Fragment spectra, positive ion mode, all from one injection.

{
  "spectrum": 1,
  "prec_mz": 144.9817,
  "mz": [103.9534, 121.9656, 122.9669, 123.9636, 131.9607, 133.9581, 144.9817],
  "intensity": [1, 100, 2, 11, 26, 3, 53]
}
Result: Reads as inorganic or metal-containing ion. (p = 0.80). Eluted at 10.8 min.

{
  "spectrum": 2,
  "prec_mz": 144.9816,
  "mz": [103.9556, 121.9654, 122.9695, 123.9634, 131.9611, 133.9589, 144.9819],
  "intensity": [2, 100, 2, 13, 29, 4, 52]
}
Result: Reads as inorganic or metal-containing ion. (p = 0.80). Eluted at 10.8 min.

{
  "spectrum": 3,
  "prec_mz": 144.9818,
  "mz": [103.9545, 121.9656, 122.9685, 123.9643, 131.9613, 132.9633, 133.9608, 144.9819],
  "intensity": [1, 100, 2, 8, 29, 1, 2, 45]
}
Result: Reads as inorganic or metal-containing ion. (p = 0.80). Eluted at 10.9 min.

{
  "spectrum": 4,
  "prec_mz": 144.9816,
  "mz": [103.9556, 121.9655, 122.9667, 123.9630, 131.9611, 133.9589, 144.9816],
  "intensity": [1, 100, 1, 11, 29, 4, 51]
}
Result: Reads as inorganic or metal-containing ion. (p = 0.80). Eluted at 10.9 min.

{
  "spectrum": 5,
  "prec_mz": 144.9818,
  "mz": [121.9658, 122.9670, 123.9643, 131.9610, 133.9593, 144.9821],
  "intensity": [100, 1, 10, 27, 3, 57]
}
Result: Reads as inorganic or metal-containing ion. (p = 0.80). Eluted at 10.8 min.

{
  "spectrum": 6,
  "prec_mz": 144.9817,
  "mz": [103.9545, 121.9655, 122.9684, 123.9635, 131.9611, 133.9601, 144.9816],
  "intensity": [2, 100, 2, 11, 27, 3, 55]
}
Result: Reads as inorganic or metal-containing ion. (p = 0.80). Eluted at 10.8 min.

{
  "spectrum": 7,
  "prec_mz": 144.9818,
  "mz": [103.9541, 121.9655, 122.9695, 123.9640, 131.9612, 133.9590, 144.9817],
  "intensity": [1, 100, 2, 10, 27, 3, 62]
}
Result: Reads as inorganic or metal-containing ion. (p = 0.80). Eluted at 10.9 min.

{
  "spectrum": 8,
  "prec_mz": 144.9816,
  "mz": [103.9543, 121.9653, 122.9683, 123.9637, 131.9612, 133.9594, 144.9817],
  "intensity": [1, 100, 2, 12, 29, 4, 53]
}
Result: Reads as inorganic or metal-containing ion. (p = 0.80). Eluted at 10.9 min.

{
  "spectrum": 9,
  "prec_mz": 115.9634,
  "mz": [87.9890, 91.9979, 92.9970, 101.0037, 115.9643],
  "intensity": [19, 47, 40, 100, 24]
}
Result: Reads as inorganic or metal-containing ion. This scan alone may not settle the call. (p = 0.77). Eluted at 10.9 min.

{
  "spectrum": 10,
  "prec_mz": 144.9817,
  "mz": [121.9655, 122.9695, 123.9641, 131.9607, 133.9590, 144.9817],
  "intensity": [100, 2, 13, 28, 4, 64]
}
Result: Reads as inorganic or metal-containing ion. (p = 0.80). Eluted at 10.9 min.

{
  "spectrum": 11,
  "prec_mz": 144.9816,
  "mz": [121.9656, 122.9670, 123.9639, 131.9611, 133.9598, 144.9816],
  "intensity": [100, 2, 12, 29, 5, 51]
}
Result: Reads as inorganic or metal-containing ion. (p = 0.80). Eluted at 10.9 min.

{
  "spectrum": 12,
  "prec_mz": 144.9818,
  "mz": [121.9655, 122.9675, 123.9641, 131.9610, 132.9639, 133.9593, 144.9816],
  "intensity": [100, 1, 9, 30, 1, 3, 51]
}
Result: Reads as inorganic or metal-containing ion. (p = 0.80). Eluted at 10.9 min.

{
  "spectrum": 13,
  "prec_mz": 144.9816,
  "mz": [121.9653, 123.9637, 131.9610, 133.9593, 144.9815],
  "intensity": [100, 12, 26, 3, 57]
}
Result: Reads as inorganic or metal-containing ion. (p = 0.80). Eluted at 10.8 min.

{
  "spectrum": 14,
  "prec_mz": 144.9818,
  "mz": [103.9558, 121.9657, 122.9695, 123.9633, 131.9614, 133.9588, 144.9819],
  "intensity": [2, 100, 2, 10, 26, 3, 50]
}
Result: Reads as inorganic or metal-containing ion. (p = 0.80). Eluted at 10.8 min.

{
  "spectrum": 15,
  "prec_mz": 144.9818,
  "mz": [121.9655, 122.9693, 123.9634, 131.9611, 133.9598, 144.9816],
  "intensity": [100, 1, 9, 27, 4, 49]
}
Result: Reads as inorganic or metal-containing ion. (p = 0.80). Eluted at 10.9 min.

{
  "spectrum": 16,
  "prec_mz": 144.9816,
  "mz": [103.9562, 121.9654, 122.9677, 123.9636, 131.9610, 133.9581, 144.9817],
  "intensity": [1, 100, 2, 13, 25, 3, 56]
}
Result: Reads as inorganic or metal-containing ion. (p = 0.80). Eluted at 10.8 min.

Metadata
Sample origin: Citrus sinensis
MS platform: maXis 4G
Study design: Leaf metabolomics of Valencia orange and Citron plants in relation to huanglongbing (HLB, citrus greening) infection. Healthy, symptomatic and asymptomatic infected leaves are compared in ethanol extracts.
Strain: Valencia orange
Material: leaf
Extract: ethanol
Dataset: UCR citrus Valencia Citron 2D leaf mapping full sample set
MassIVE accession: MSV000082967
